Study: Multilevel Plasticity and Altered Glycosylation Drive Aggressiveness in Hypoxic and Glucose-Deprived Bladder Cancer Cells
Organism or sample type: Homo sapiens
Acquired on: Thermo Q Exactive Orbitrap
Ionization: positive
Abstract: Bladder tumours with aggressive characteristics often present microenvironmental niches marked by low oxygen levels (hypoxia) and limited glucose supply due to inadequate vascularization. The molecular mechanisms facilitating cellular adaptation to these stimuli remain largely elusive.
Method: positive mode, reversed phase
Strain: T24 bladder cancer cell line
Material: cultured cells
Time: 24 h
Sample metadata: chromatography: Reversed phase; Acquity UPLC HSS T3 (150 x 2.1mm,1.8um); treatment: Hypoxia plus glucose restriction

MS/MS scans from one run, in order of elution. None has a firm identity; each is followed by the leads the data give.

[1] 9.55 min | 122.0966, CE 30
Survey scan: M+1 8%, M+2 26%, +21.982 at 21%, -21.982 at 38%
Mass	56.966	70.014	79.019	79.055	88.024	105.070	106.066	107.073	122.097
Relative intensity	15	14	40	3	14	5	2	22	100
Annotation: Ion C8H12N+, likely [M+H]+ of C8H11N; structure open.

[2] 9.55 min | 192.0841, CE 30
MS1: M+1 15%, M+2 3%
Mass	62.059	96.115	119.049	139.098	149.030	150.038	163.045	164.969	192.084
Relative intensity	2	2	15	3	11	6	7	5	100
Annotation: Tentative composition C11H14NS+. The call may need more than this one scan.

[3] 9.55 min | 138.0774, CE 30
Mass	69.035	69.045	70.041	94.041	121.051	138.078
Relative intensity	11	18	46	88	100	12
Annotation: Ion C5H8N5+, likely [M+H]+ of C5H7N5; structure open. Confidence 0.72. The spectrum may be mixed.
Peak assignments: 138.078 C5H8N5+ precursor; 121.051 C5H5N4+ (NH3 lost); 94.041 C4H4N3+ (CH4N2 lost); 69.045 C3H5N2+ (C2H3N3 lost)

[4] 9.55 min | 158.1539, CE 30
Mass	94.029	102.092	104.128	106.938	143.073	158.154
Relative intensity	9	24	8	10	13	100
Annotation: The ion is C9H20NO+. The spectrum may be mixed.

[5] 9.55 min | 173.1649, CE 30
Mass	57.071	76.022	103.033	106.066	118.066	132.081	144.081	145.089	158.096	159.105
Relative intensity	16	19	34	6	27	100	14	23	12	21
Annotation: Fragments with one fitting formula: 57.071 C4H9+. The spectrum may be mixed.

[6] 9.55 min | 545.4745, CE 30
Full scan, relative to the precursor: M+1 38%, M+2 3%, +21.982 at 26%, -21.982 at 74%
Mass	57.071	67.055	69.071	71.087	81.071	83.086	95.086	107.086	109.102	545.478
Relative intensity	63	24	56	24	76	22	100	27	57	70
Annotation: Fragments with one fitting formula: 109.102 C8H13+, 107.086 C8H11+, 95.086 C7H11+, 83.086 C6H11+, 81.071 C6H9+, 71.087 C5H11+, 69.071 C5H9+, 67.055 C5H7+, 57.071 C4H9+. Candidate ion formulas, none certain: C36H65OS+ (score 0.16, explains 74%).

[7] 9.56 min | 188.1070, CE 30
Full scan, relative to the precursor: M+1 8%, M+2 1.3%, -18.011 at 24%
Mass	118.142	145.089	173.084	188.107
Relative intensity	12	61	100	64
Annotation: Tentative composition C12H14NO+. Confidence 0.86.
Peak assignments: 188.107 C12H14NO+ precursor; 173.084 C11H11NO+•; 145.089 C10H11N+•

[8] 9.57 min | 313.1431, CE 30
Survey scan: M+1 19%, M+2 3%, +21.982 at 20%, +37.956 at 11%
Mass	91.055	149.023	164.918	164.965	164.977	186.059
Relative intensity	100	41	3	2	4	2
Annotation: [M+H]+ of C19H20O4; a weak lead is Benzyl butyl phthalate, CCCCOC(=O)c1ccccc1C(=O)OCc1ccccc1 or something close to it. Confidence 0.59.
Candidates for C19H20O4 [M+H]+, with the chance of each: 0.59 Benzyl butyl phthalate, CCCCOC(=O)c1ccccc1C(=O)OCc1ccccc1; 0.41 other
Peak assignments: 149.023 C8H5O3+; 91.055 C7H7+

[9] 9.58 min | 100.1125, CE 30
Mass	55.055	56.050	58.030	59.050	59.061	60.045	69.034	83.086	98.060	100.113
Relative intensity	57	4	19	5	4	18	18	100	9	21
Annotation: Tentative composition C6H14N+. The call may need more than this one scan. Confidence 0.59. The spectrum may be mixed.
Peak assignments: 100.113 C6H14N+ precursor; 83.086 C6H11+ (NH3 lost); 56.050 C3H6N+ (C3H8 lost); 55.055 C4H7+ (C2H7N lost)

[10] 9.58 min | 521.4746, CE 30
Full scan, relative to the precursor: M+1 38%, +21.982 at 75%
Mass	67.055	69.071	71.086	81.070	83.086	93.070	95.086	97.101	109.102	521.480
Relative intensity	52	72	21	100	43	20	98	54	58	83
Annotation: Fragments with one fitting formula: 109.102 C8H13+, 97.101 C7H13+, 95.086 C7H11+, 93.070 C7H9+, 83.086 C6H11+, 81.070 C6H9+, 71.086 C5H11+, 69.071 C5H9+, 67.055 C5H7+. Candidate ion formulas, none certain: C34H65OS+ (score 0.10, explains 90%).

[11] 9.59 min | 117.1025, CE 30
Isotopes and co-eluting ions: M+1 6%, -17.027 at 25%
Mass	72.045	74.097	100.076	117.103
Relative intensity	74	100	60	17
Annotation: Likely 1,1-diethylurea, CCN(CC)C(N)=O (C5H12N2O, [M+H]+). Confidence 0.75.
Candidates for C5H12N2O [M+H]+, with the chance of each: 0.75 1,1-diethylurea, CCN(CC)C(N)=O; 0.25 other
Peak assignments: 117.103 C5H13N2O+ precursor; 100.076 C5H10NO+ (NH3 lost); 74.097 C4H12N+ (HNCO lost); 72.045 C3H6NO+ (C2H7N lost)

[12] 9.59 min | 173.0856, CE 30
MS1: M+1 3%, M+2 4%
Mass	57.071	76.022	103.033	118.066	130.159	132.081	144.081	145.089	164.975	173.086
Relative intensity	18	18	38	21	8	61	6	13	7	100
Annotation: Tentative composition C6H13N4S+.

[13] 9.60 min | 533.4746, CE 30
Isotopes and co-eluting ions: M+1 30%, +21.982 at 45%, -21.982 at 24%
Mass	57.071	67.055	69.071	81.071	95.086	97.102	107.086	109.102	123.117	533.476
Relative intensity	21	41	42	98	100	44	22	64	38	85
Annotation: Fragments with one fitting formula: 123.117 C9H15+, 109.102 C8H13+, 107.086 C8H11+, 97.102 C7H13+, 95.086 C7H11+, 81.071 C6H9+, 69.071 C5H9+, 67.055 C5H7+, 57.071 C4H9+. Candidate ion formulas, none certain: C35H65OS+ (score 0.35, explains 89%).

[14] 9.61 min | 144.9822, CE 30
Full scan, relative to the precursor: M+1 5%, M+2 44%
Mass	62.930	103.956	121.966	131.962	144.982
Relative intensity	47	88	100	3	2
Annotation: Likely inorganic or metal-containing ion. Confidence 0.80.

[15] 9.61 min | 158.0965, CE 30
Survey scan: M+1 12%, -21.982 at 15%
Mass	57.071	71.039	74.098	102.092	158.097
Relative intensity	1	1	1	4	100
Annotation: Tentative composition C11H12N+. A better scan would help confirm this.

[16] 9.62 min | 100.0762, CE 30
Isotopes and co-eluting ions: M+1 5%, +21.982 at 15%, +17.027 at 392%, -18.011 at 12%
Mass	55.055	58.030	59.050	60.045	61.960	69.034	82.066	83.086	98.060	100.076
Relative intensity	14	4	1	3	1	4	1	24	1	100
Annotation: Tentative composition C5H10NO+. Confidence 0.88.
Candidates for C5H9NO [M+H]+, with the chance of each: 0.10 alpha-Valerolactam, CCCC1NC1=O; 0.90 other
Peak assignments: 100.076 C5H10NO+ precursor; 82.066 C5H8N+ (H2O lost); 69.034 C4H5O+ (CH5N lost); 60.045 C2H6NO+ (C3H4 lost); 59.050 C3H7O+ (C2H3N lost); 58.030 C2H4NO+ (C3H6 lost); 55.055 C4H7+ (CH3NO lost)

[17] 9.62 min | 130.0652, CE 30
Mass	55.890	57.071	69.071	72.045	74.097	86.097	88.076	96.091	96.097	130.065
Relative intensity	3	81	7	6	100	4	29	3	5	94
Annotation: Fragments with one fitting formula: 69.071 C5H9+, 57.071 C4H9+. The spectrum may be mixed.

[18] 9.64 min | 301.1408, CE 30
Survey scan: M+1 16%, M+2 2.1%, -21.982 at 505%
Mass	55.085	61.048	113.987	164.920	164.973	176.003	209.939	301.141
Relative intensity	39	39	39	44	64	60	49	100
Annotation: The ion is C16H22NaO4+. Another ion of the same compound would help confirm this. Much of the strong signal is not assigned to this ion.

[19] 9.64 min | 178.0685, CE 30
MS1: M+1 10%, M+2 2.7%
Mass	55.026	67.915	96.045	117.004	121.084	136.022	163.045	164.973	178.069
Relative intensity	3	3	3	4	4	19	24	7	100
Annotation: The ion is C10H12NS+. A better scan would help confirm this. Confidence 0.97.
Peak assignments: 178.069 C10H12NS+ precursor; 163.045 C9H9NS+•; 136.022 C7H6NS+ (C3H6 lost)

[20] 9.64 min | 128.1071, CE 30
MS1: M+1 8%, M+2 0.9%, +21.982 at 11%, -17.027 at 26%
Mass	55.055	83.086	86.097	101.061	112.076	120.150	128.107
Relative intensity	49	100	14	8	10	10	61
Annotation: Likely N-Cyclohexylformamide, O=CNC1CCCCC1 (C7H13NO, [M+H]+). Confidence 0.75.
Candidates for C7H13NO [M+H]+, with the chance of each: 0.75 N-Cyclohexylformamide, O=CNC1CCCCC1; 0.25 other
Peak assignments: 128.107 C7H14NO+ precursor; 112.076 C6H10NO+ (CH4 lost); 86.097 C5H12N+ (C2H2O lost); 83.086 C6H11+ (CH3NO lost); 55.055 C4H7+ (C3H7NO lost)

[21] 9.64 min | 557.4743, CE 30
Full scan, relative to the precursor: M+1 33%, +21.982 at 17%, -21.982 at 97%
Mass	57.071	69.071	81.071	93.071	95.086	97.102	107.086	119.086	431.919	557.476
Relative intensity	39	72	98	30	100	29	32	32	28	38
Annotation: Fragments with one fitting formula: 119.086 C9H11+, 107.086 C8H11+, 97.102 C7H13+, 95.086 C7H11+, 93.071 C7H9+, 81.071 C6H9+, 69.071 C5H9+, 57.071 C4H9+.

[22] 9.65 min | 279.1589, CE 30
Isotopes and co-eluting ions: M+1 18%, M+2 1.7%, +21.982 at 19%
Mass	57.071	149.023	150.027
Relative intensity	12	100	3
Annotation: [M+H]+ of C16H22O4; a weak lead is Dibutyl phthalate, CCCCOC(=O)c1ccccc1C(=O)OCCCC or something close to it. Likely class: Benzene and substituted derivatives. Confidence 0.68.
Candidates for C16H22O4 [M+H]+, with the chance of each: 0.68 Dibutyl phthalate, CCCCOC(=O)c1ccccc1C(=O)OCCCC; 0.09 Diisobutyl phthalate, CC(C)COC(=O)c1ccccc1C(=O)OCC(C)C; 0.23 other
Peak assignments: 149.023 C8H5O3+; 57.071 C4H9+

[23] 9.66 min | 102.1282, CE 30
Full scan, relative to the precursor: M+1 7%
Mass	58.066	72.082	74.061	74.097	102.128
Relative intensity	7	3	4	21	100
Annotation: Likely Triethylamine, CCN(CC)CC (C6H15N, [M+H]+). Likely class: Organonitrogen compounds. Confidence 0.77.
Candidates for C6H15N [M+H]+, with the chance of each: 0.77 Triethylamine, CCN(CC)CC; 0.23 other
Peak assignments: 102.128 C6H16N+ precursor; 74.097 C4H12N+ (C2H4 lost); 72.082 C4H10N+ (C2H6 lost); 58.066 C3H8N+ (C3H8 lost)

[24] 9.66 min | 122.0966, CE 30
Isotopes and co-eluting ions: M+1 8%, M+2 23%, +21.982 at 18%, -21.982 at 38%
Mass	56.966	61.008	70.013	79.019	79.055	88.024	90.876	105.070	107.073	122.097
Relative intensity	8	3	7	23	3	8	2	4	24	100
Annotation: Ion C8H12N+, likely [M+H]+ of C8H11N; structure open.

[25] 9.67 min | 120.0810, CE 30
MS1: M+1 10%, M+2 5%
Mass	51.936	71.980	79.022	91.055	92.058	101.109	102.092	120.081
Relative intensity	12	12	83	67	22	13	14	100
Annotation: The ion is C8H10N+. A better scan would help confirm this.

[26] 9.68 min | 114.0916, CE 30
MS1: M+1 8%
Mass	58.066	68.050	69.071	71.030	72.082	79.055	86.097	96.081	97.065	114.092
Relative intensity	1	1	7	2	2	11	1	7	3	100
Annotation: Likely Caprolactam, OC1=NCCCCC1 (C6H11NO, [M+H]+). Confidence 0.72.
Candidates for C6H11NO [M+H]+, with the chance of each: 0.72 Caprolactam, OC1=NCCCCC1; 0.28 other
Peak assignments: 114.092 C6H12NO+ precursor; 97.065 C6H9O+ (NH3 lost); 96.081 C6H10N+ (H2O lost); 86.097 C5H12N+ (CO lost); 79.055 C6H7+ (H2O + NH3 lost); 72.082 C4H10N+ (C2H2O lost); 69.071 C5H9+ (CH3NO lost); 68.050 C4H6N+ (C2H6O lost); 58.066 C3H8N+ (C3H4O lost)

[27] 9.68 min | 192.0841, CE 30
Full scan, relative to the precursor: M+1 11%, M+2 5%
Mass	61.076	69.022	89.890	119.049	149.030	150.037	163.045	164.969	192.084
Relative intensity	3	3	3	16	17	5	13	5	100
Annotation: Tentative composition C11H14NS+. The call may need more than this one scan.

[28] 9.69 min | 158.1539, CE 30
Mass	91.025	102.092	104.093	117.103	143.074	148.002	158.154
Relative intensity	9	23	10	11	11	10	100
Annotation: Tentative composition C9H20NO+. The spectrum may be mixed.

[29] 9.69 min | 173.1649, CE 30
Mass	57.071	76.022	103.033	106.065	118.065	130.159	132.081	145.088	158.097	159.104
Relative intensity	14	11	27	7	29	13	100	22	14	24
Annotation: Tentative composition C9H21N2O+. The call may need more than this one scan. Much of the strong signal is not assigned to this ion. The spectrum may be mixed.

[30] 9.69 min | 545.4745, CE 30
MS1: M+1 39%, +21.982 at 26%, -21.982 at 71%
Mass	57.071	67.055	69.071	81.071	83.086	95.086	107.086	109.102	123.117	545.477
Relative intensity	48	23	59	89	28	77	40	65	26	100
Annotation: Candidate ion formulas, none certain: C36H65OS+ (score 0.59, explains 97%). If C36H65OS+: peaks explained: 123.117 C9H15+, 109.102 C8H13+, 107.086 C8H11+, 95.086 C7H11+, 83.086 C6H11+, 81.071 C6H9+, 69.071 C5H9+, 67.055 C5H7+, 57.071 C4H9+.

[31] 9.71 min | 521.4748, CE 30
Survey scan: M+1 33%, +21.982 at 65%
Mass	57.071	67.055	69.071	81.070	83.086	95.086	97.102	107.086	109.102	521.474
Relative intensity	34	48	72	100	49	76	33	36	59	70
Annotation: Fragments with one fitting formula: 109.102 C8H13+, 107.086 C8H11+, 97.102 C7H13+, 95.086 C7H11+, 83.086 C6H11+, 81.070 C6H9+, 69.071 C5H9+, 67.055 C5H7+, 57.071 C4H9+. Candidate ion formulas, none certain: C34H65OS+ (score 0.39, explains 90%).

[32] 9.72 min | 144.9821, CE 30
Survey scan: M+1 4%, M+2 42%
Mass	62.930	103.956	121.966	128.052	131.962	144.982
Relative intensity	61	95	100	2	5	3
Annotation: Likely inorganic or metal-containing ion. Confidence 0.80.

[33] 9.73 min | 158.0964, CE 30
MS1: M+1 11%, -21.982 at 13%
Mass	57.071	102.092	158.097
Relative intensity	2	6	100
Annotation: Tentative composition C11H12N+. A better scan would help confirm this.

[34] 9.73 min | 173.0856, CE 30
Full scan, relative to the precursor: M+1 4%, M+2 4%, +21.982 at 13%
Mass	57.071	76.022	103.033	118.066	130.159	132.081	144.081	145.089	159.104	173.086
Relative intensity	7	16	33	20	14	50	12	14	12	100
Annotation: Tentative composition C6H13N4S+.
